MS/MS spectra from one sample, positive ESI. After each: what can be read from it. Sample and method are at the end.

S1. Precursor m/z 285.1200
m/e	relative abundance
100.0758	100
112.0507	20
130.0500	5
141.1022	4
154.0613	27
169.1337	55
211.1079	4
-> Candidate ion formulas, none certain: C11H17N4O5+ (score 0.84, explains 87%). Top candidate: [M+H]+ of C11H16N4O5. If C11H17N4O5+: fragment formulas: 211.1079 C10H15N2O3+, 169.1337 C9H17N2O+, 154.0613 C6H8N3O2+, 130.0500 C5H8NO3+, 112.0507 C4H6N3O+, 100.0758 C5H10NO+. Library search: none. RT = 38 s

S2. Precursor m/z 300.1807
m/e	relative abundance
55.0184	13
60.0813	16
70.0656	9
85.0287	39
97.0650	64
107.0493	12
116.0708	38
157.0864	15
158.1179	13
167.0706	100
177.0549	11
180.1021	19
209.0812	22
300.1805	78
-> Tentative composition C15H26NO5+. RT = 138 s.
Annotated peaks: 55.0184 = C3H3O+; 60.0813 = C3H10N+; 70.0656 = C4H8N+; 85.0287 = C4H5O2+; 97.0650 = C6H9O+; 107.0493 = C7H7O+; 116.0708 = C5H10NO2+; 157.0864 = C8H13O3+; 158.1179 = C8H16NO2+; 167.0706 = C9H11O3+; 180.1021 = C10H14NO2+; 300.1805 = C15H26NO5+ precursor

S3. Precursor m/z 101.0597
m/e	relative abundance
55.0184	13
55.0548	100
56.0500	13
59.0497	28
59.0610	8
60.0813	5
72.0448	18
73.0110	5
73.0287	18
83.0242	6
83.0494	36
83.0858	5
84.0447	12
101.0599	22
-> Ion C5H9O2+, likely [M+H]+ of C5H8O2; structure open. A better scan would help confirm this. RT = 22 s.
Ranked candidates for C5H8O2 [M+H]+: 5-valerolactone, O=C1CCCCO1 11%; 2(3H)-Furanone, dihydro-3-methyl-, (R)-, CC1CCOC1=O 5%; Gamma-Valerolactone, CC1CCC(=O)O1 3%; something else 81%
Annotated peaks: 55.0184 = C3H3O+ loss of C2H6O; 55.0548 = C4H7+ loss of CH2O2; 59.0497 = C3H7O+ loss of C2H2O; 73.0287 = C3H5O2+ loss of C2H4; 83.0494 = C5H7O+ loss of H2O; 101.0599 = C5H9O2+ precursor

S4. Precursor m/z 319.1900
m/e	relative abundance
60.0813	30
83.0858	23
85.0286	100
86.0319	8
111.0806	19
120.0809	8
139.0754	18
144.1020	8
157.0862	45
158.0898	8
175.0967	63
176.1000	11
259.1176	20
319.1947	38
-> Small ions: 157.0862 C8H13O3+, 144.1020 C7H14NO2+, 120.0809 C8H10N+, 111.0806 C7H11O+, 85.0286 C4H5O2+, 83.0858 C6H11+, 60.0813 C3H10N+. Commonly read as 85.0286 (the acylcarnitine marker), though other structures fit. Formula: undetermined. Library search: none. RT = 111 s

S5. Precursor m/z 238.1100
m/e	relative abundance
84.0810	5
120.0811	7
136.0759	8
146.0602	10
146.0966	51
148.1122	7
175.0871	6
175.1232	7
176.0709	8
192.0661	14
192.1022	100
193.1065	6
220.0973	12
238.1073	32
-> Small ions: 148.1122 C10H14N+, 146.0966 C10H12N+, 120.0811 C8H10N+, 84.0810 C5H10N+. Formula: undetermined. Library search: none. RT = 33 s

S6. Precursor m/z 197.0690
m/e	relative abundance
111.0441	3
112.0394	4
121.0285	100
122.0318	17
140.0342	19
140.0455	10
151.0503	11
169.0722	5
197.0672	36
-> Small ions: 140.0342 C6H6NO3+. Formula: undetermined. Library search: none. RT = 37 s

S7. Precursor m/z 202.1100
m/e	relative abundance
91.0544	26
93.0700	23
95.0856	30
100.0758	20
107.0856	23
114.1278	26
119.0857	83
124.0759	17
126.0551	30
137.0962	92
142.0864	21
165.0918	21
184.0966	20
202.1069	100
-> Small ions: 114.1278 C7H16N+, 107.0856 C8H11+, 95.0856 C7H11+, 93.0700 C7H9+. Formula: undetermined. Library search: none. RT = 113 s

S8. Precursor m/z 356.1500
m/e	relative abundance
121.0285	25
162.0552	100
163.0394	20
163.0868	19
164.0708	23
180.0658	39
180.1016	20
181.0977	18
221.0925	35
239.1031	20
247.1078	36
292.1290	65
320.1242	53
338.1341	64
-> Formula: undetermined. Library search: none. RT = 58 s

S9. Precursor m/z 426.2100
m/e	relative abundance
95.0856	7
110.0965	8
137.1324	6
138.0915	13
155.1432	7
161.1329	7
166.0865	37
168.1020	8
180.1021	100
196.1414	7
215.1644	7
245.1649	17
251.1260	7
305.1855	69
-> Small ions: 161.1329 C12H17+, 155.1432 C10H19O+, 138.0915 C8H12NO+, 137.1324 C10H17+, 110.0965 C7H12N+, 95.0856 C7H11+. Formula: undetermined. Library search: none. RT = 157 s

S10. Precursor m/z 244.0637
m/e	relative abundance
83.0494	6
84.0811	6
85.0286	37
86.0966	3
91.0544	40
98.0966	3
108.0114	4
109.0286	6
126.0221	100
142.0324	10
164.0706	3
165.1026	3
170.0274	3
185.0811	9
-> Tentatively phenylacetyltaurine, O=C(Cc1ccccc1)NCCS(=O)(=O)O (C10H13NO4S, [M+H]+). RT = 61 s.
Ranked candidates for C10H13NO4S [M+H]+: phenylacetyltaurine, O=C(Cc1ccccc1)NCCS(=O)(=O)O 55%; something else 45%
Annotated peaks: 83.0494 = C5H7O+; 84.0811 = C5H10N+; 85.0286 = C4H5O2+; 91.0544 = C7H7+; 109.0286 = C6H5O2+; 126.0221 = C2H8NO3S+; 142.0324 = C6H8NOS+; 185.0811 = C9H13O4+ loss of CHNS

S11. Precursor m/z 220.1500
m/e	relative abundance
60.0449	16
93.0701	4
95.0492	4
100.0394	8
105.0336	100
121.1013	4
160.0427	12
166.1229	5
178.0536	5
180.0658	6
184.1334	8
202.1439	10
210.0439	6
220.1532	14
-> Small ions: 60.0449 C2H6NO+. Formula: undetermined. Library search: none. RT = 70 s

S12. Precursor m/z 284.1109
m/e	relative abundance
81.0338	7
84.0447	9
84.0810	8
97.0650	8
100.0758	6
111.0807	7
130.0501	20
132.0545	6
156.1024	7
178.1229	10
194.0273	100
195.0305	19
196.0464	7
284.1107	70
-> Small ions: 156.1024 C8H14NO2+, 130.0501 C5H8NO3+, 111.0807 C7H11O+, 100.0758 C5H10NO+, 97.0650 C6H9O+, 84.0810 C5H10N+, 84.0447 C4H6NO+, 81.0338 C5H5O+. Formula: undetermined. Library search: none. RT = 54 s

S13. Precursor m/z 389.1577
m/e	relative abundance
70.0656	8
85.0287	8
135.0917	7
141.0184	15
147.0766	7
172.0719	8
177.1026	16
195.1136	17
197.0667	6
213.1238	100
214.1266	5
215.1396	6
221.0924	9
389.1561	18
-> Small ions: 172.0719 C6H10N3O3+, 147.0766 C5H11N2O3+, 135.0917 C8H11N2+, 85.0287 C4H5O2+, 70.0656 C4H8N+. Candidate ion formulas, none certain: C17H21N6O5+ (score 0.46, explains 96%); C16H25N2O9+ (score 0.13, explains 92%). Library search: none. RT = 56 s

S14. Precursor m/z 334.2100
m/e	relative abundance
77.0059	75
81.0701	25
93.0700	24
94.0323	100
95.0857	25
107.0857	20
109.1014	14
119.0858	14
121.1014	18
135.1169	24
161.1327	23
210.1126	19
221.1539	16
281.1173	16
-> Small ions: 161.1327 C12H17+, 135.1169 C10H15+, 121.1014 C9H13+, 119.0858 C9H11+, 109.1014 C8H13+, 107.0857 C8H11+, 95.0857 C7H11+, 93.0700 C7H9+, 81.0701 C6H9+. Formula: undetermined. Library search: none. RT = 166 s

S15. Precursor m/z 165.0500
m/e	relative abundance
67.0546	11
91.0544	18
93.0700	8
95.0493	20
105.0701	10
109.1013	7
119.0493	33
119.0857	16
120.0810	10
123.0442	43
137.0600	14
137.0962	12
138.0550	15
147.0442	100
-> Small ions: 105.0701 C8H9+, 91.0544 C7H7+. Commonly read as 91.0544 (benzyl or tropylium), though other structures fit. Formula: undetermined. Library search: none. RT = 7 s

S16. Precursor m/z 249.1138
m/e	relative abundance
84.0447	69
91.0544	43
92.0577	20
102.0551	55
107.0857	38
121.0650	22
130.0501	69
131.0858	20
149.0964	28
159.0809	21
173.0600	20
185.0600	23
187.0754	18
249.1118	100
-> Small ions: 149.0964 C10H13O+, 131.0858 C10H11+, 121.0650 C8H9O+, 107.0857 C8H11+, 91.0544 C7H7+. Commonly read as 91.0544 (benzyl or tropylium), though other structures fit. Formula: undetermined. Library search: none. RT = 123 s

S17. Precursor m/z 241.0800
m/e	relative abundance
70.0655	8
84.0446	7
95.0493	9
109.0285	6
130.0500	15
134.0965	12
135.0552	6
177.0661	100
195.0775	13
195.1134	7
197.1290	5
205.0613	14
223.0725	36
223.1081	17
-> Small ions: 130.0500 C5H8NO3+, 84.0446 C4H6NO+, 70.0655 C4H8N+. Formula: undetermined. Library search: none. RT = 63 s

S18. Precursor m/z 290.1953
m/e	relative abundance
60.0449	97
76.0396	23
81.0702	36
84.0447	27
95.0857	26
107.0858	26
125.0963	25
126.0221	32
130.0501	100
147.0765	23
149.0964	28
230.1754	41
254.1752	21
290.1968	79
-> Composition C14H28NO5+; not identified further. A better scan would help confirm this. RT = 139 s.
Annotated peaks: 60.0449 = C2H6NO+; 76.0396 = C2H6NO2+; 81.0702 = C6H9+; 84.0447 = C4H6NO+; 95.0857 = C7H11+; 107.0858 = C8H11+; 125.0963 = C8H13O+; 130.0501 = C5H8NO3+; 149.0964 = C10H13O+; 230.1754 = C12H24NO3+ loss of C2H4O2; 254.1752 = C14H24NO3+ loss of 2 H2O; 290.1968 = C14H28NO5+ precursor

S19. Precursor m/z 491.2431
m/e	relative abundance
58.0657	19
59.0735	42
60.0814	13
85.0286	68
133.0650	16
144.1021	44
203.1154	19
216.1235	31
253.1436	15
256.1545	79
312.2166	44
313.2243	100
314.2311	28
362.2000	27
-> Tentative composition C22H39N2O8S+. RT = 149 s.
Annotated peaks: 58.0657 = C3H8N+; 60.0814 = C3H10N+; 85.0286 = C4H5O2+; 133.0650 = C9H9O+; 144.1021 = C7H14NO2+; 216.1235 = C10H18NO4+; 253.1436 = C14H21O4+; 256.1545 = C13H22NO4+; 312.2166 = C17H30NO4+; 362.2000 = C17H32NO5S+

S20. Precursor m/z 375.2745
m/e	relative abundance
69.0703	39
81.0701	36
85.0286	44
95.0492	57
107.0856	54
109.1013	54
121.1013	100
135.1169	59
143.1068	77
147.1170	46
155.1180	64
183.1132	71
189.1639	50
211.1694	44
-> Small ions: 155.1180 C8H15N2O+, 147.1170 C11H15+, 143.1068 C8H15O2+, 135.1169 C10H15+, 121.1013 C9H13+, 109.1013 C8H13+, 107.0856 C8H11+, 95.0492 C6H7O+, 85.0286 C4H5O2+, 81.0701 C6H9+, 69.0703 C5H9+. Formula: undetermined. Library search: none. RT = 174 s

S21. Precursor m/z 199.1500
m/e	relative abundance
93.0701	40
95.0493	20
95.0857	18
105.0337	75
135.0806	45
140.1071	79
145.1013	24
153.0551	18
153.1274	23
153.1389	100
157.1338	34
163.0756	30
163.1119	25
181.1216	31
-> Small ions: 145.1013 C11H13+, 95.0857 C7H11+, 93.0701 C7H9+. Formula: undetermined. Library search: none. RT = 73 s

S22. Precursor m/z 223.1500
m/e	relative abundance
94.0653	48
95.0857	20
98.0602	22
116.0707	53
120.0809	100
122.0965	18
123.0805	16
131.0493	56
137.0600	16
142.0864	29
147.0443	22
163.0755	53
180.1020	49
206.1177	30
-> Small ions: 95.0857 C7H11+. Formula: undetermined. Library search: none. RT = 68 s

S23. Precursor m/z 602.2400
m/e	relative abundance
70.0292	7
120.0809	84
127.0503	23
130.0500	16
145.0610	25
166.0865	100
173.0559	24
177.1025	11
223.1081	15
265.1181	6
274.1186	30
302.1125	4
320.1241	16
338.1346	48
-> Small ions: 173.0559 C6H9N2O4+, 145.0610 C5H9N2O3+, 130.0500 C5H8NO3+, 127.0503 C5H7N2O2+, 120.0809 C8H10N+, 70.0292 C3H4NO+. Commonly read as 120.0809 (phenylalanine immonium), though other structures fit. Formula: undetermined. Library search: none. RT = 88 s

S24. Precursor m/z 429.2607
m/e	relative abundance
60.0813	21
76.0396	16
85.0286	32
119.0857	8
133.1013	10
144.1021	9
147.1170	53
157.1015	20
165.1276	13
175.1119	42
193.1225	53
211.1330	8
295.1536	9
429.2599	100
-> Small ions: 165.1276 C11H17O+, 157.1015 C12H13+, 147.1170 C11H15+, 144.1021 C7H14NO2+, 133.1013 C10H13+, 119.0857 C9H11+, 85.0286 C4H5O2+, 76.0396 C2H6NO2+, 60.0813 C3H10N+. Commonly read as 85.0286 (the acylcarnitine marker), though other structures fit. Candidate ion formulas, none certain: C21H37N2O7+ (score 0.21, explains 100%). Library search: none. RT = 162 s

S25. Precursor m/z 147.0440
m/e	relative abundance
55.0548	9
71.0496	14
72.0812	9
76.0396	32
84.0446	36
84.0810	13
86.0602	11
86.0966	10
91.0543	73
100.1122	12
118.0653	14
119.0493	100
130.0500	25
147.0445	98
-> Precursor loses CO to 119.0493. Small ions: 91.0543 C7H7+, 86.0602 C4H8NO+, 84.0810 C5H10N+, 84.0446 C4H6NO+, 72.0812 C4H10N+, 71.0496 C4H7O+, 55.0548 C4H7+. Commonly read as 91.0543 (benzyl or tropylium), 84.0446 (glutamate or glutamine fragment), though other structures fit. Formula: undetermined. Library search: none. RT = 41 s

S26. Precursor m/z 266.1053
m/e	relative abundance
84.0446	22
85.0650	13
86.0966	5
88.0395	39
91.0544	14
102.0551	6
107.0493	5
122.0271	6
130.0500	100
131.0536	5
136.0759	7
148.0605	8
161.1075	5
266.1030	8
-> Ion C13H16NO5+, likely [M+H]+ of C13H15NO5; structure open. RT = 34 s.
Annotated peaks: 84.0446 = C4H6NO+; 85.0650 = C5H9O+; 86.0966 = C5H12N+; 88.0395 = C3H6NO2+; 91.0544 = C7H7+; 102.0551 = C4H8NO2+; 107.0493 = C7H7O+; 130.0500 = C5H8NO3+; 136.0759 = C8H10NO+; 148.0605 = C5H10NO4+; 266.1030 = C13H16NO5+ precursor

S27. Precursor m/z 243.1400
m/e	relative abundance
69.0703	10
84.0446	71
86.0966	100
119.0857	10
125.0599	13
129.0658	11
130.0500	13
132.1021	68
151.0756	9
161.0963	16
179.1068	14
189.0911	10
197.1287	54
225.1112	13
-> Small ions: 125.0599 C7H9O2+, 119.0857 C9H11+, 69.0703 C5H9+. Formula: undetermined. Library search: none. RT = 119 s

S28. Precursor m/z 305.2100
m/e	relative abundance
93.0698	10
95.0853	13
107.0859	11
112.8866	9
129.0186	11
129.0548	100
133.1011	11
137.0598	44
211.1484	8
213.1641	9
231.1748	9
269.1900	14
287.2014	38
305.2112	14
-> Tentative composition C19H29O3+. This ion alone may not settle the call. RT = 23 s.
Annotated peaks: 93.0698 = C7H9+; 95.0853 = C7H11+; 107.0859 = C8H11+; 129.0548 = C6H9O3+; 133.1011 = C10H13+; 137.0598 = C8H9O2+; 211.1484 = C16H19+ loss of C3H10O3; 213.1641 = C16H21+ loss of C3H8O3; 231.1748 = C16H23O+ loss of C3H6O2; 269.1900 = C19H25O+ loss of 2 H2O; 287.2014 = C19H27O2+ loss of H2O; 305.2112 = C19H29O3+ precursor

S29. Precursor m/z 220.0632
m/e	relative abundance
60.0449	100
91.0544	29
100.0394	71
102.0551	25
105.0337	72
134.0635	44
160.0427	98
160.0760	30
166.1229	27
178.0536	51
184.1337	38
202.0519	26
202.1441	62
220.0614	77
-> Precursor loses H2O to 202.0519, C2H2O to 178.0536, C2H4O2 to 160.0427, C3H2O3 to 134.0635. Candidate ion formulas, none certain: C8H14NO4S+ (score 0.60, explains 68%). Top candidate: [M+H]+ of C8H13NO4S. If C8H14NO4S+: assigned ions: 178.0536 C6H12NO3S+, 160.0427 C6H10NO2S+, 134.0635 C5H12NOS+, 105.0337 C7H5O+, 102.0551 C4H8NO2+, 100.0394 C4H6NO2+, 91.0544 C7H7+, 60.0449 C2H6NO+. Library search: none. RT = 67 s

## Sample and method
Species: Homo sapiens
Acquired on: Q Exactive
Method: C18 positive ESI, Q Exactive
Extract: methanol
Clinical group: healthy
Material: urine
Dataset: Amerindians UrbanizationGradient
